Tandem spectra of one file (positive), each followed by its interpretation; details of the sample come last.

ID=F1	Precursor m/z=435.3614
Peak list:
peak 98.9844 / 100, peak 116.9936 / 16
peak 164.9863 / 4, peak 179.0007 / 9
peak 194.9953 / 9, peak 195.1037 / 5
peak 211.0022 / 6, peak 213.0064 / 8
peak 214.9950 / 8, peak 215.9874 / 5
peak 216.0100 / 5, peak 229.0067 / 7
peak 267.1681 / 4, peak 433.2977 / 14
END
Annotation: Tentatively Tris(2-ethylhexyl)phosphate, CCCCC(CC)COP(=O)(OCC(CC)CCCC)OCC(CC)CCCC (C24H51O4P, [M+H]+). Class: Organic phosphoric acids and derivatives. Confidence 0.63. Retention 8.5 min.
Chance of each structure for C24H51O4P [M+H]+: 63% Tris(2-ethylhexyl)phosphate, CCCCC(CC)COP(=O)(OCC(CC)CCCC)OCC(CC)CCCC; 8% dodecyl dihexyl phosphate, CCCCCCCCCCCCOP(=O)(OCCCCCC)OCCCCCC; 6% trioctyl phosphate, CCCCCCCCOP(=O)(OCCCCCCCC)OCCCCCCCC; 3% didodecyl hydrogen phosphate, CCCCCCCCCCCCOP(=O)(O)OCCCCCCCCCCCC; 20% none of these

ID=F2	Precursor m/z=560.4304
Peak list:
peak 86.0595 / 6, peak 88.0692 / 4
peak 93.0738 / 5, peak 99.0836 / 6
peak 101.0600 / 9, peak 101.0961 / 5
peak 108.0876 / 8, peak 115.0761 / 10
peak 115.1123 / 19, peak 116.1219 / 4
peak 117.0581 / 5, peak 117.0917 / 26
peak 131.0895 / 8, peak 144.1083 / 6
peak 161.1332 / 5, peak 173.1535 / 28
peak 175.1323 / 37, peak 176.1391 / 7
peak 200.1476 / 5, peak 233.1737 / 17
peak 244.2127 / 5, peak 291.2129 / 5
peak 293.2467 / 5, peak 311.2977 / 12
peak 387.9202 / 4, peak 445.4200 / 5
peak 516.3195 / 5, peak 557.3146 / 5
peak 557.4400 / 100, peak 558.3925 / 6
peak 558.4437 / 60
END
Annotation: Small ions: 117.0917 C6H13O2+, 115.1123 C7H15O+, 115.0761 C6H11O2+. Retention 8.5 min.

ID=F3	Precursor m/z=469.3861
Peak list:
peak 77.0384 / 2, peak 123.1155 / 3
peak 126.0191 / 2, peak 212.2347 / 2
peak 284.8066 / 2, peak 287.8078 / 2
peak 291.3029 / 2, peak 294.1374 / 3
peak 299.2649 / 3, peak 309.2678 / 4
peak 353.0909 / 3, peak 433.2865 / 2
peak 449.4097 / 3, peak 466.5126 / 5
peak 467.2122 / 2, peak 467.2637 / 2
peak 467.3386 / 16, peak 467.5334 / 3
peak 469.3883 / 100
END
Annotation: Best ion formula, uncertain: C26H54NaO5+. This ion alone may not settle the call. Retention 8.5 min.

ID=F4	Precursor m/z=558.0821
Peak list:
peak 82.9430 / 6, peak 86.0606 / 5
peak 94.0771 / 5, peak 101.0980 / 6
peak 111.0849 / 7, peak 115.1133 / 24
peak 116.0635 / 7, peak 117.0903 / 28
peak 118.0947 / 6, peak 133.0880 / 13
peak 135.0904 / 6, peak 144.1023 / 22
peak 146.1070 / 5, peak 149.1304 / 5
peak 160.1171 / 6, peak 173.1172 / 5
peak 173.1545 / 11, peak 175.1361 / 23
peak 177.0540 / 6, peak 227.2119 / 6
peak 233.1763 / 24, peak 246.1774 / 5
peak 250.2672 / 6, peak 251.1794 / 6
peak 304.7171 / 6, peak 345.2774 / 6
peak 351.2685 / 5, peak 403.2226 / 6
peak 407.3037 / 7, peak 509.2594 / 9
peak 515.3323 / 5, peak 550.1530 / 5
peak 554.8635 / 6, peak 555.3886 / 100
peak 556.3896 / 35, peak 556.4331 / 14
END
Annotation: Small ions: 173.1172 C9H17O3+, 144.1023 C7H14NO2+, 86.0606 C4H8NO+. Retention 8.6 min.

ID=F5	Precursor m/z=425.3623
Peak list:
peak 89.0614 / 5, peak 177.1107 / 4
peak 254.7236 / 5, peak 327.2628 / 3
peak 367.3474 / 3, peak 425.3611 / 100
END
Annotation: Best ion formula, uncertain: C26H49O4+. A better scan would help confirm this. Retention 8.6 min.

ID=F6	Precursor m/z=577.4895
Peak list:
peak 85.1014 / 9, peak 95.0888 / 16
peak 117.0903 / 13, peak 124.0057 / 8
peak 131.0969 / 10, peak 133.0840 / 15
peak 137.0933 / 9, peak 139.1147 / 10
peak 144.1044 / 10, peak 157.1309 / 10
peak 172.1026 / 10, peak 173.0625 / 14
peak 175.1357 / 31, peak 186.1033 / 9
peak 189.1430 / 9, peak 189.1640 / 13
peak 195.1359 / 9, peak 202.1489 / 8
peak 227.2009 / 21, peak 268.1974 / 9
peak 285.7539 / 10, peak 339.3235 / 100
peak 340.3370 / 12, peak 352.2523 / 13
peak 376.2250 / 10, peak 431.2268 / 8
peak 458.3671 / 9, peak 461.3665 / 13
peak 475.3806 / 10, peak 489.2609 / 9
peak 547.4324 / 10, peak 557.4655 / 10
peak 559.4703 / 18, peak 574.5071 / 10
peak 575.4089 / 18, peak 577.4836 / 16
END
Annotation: Small ions: 85.1014 C6H13+. Retention 8.6 min.

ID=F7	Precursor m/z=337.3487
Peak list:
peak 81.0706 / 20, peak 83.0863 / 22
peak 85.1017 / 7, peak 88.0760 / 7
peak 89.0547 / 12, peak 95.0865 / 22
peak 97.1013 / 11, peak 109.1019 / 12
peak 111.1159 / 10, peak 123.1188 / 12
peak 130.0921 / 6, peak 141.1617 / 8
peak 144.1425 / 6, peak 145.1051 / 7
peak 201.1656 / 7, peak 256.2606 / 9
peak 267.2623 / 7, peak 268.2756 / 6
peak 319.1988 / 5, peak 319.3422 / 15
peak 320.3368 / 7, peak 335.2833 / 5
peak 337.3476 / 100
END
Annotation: Best ion formula, uncertain: C23H45O+. A better scan would help confirm this. Retention 8.7 min.

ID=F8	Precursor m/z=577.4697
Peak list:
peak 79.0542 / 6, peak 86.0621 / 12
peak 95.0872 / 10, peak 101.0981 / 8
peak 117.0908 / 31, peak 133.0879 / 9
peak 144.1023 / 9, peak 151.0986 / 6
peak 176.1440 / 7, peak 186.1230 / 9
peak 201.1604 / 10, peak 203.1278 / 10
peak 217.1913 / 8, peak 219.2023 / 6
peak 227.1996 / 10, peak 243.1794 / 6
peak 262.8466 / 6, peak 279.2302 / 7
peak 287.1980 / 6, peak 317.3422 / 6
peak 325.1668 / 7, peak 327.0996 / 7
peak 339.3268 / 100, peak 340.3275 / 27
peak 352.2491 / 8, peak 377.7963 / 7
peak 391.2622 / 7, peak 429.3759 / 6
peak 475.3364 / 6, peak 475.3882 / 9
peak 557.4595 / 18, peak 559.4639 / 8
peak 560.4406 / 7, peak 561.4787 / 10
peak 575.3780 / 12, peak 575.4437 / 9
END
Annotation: Best ion formula, uncertain: C32H65O8+. A better scan would help confirm this. Confidence 0.78. Retention 8.7 min.

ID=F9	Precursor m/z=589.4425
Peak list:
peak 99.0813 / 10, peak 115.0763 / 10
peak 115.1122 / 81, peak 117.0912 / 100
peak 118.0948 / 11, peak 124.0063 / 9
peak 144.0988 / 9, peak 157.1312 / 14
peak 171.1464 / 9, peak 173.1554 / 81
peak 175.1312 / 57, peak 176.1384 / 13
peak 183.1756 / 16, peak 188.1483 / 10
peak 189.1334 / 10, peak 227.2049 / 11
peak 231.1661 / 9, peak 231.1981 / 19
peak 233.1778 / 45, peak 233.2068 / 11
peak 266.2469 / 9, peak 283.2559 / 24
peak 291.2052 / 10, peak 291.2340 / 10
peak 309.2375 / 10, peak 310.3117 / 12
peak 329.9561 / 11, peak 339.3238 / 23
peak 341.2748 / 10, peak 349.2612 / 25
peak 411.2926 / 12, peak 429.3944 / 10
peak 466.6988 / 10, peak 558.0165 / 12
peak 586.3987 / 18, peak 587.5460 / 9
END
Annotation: Best ion formula, uncertain: C36H61O6+. A better scan would help confirm this. Retention 8.7 min.

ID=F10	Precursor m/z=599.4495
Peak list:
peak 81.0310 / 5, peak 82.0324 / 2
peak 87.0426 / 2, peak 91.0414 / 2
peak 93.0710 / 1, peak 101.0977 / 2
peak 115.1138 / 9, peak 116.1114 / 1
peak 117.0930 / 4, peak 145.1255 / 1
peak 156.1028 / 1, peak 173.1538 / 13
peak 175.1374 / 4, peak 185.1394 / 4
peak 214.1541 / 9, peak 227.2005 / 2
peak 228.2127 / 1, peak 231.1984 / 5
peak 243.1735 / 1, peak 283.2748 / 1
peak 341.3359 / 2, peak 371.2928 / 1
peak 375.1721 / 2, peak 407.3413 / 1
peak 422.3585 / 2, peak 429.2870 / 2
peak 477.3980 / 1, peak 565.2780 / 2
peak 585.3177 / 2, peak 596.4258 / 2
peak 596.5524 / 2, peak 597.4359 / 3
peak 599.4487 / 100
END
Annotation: Best ion formula, uncertain: C32H64NaO8+. This ion alone may not settle the call. Retention 8.7 min.

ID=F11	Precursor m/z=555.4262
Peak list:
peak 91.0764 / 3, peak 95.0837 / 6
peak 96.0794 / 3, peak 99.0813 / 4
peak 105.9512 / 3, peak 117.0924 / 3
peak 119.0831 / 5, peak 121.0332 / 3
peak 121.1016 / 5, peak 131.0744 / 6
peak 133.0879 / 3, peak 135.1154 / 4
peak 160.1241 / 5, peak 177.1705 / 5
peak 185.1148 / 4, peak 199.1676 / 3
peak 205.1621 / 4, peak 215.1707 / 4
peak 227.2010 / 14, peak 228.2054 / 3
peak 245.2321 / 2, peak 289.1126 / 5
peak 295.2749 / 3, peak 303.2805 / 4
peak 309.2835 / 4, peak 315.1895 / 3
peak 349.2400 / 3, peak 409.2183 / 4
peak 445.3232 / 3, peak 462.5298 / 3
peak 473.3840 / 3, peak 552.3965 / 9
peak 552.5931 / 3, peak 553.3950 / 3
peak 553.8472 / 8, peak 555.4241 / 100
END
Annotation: Best ion formula, uncertain: C30H60NaO7+. A better scan would help confirm this. Retention 8.7 min.

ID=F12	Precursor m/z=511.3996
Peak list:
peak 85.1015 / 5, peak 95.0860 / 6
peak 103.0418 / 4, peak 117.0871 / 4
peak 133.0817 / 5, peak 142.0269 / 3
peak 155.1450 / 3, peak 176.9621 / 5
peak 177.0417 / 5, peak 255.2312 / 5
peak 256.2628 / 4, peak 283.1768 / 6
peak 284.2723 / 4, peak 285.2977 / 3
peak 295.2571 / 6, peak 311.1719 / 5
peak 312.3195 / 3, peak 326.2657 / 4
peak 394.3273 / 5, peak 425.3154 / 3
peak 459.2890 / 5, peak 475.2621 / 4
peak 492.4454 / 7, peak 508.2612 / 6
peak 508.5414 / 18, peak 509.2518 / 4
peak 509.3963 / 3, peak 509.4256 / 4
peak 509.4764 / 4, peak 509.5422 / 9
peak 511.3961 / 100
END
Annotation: Best ion formula, uncertain: C28H56NaO6+. A better scan would help confirm this. Retention 8.7 min.

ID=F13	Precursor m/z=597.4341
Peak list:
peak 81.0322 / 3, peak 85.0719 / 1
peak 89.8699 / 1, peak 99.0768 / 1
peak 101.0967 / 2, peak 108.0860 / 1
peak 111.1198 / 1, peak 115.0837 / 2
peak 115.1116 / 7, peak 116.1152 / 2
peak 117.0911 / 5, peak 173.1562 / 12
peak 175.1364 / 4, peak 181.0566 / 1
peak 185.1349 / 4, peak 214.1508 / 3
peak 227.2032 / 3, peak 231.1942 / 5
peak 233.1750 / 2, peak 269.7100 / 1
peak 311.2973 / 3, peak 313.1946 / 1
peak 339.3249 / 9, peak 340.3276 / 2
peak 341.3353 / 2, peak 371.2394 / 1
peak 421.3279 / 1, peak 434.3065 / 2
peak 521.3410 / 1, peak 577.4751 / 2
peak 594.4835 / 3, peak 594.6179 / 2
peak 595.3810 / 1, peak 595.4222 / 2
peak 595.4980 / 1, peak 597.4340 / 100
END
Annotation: Best ion formula, uncertain: C32H62NaO8+. This ion alone may not settle the call. Retention 8.7 min.

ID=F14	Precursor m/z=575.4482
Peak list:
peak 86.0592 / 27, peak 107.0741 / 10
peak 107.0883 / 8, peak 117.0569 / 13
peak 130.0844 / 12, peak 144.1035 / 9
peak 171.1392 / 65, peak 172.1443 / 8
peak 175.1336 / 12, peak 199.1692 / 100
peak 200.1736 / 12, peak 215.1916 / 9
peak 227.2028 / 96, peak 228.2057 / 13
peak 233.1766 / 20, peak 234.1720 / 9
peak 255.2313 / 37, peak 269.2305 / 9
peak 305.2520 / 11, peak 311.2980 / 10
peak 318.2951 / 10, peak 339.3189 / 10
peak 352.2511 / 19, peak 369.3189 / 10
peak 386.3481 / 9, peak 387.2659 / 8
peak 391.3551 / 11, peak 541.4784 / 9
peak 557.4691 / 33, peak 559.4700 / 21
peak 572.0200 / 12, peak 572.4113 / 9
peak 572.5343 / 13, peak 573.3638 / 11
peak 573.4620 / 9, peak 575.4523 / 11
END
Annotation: Best ion formula, uncertain: C32H63O8+. A better scan would help confirm this. Retention 8.7 min.

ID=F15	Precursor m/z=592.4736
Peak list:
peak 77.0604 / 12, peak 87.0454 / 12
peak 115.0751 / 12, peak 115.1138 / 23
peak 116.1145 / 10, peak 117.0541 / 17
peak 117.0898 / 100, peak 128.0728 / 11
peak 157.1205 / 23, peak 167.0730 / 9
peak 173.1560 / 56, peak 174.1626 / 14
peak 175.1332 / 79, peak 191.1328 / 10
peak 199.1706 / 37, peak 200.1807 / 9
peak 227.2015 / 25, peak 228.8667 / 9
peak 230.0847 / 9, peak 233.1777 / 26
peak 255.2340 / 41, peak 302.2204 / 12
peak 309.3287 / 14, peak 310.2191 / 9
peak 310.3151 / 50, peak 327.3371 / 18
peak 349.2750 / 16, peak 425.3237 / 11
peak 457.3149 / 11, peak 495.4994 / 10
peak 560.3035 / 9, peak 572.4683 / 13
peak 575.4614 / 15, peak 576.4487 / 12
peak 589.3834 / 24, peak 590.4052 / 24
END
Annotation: Neutral losses: HF to 572.4683. Small ions: 117.0541 C5H9O3+, 77.0604 C3H9O2+. Retention 8.8 min.

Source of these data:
Sample origin: Homo sapiens
Instrument: maXis impact HD
Preparation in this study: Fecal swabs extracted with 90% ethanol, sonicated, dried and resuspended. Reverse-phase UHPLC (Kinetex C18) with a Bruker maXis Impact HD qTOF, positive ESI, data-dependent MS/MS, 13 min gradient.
Extract: 90% ethanol-water
Method: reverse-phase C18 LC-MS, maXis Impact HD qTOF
Material: stool (fecal swab)
Title: American Gut Phase 1 - Metabolomics
MassIVE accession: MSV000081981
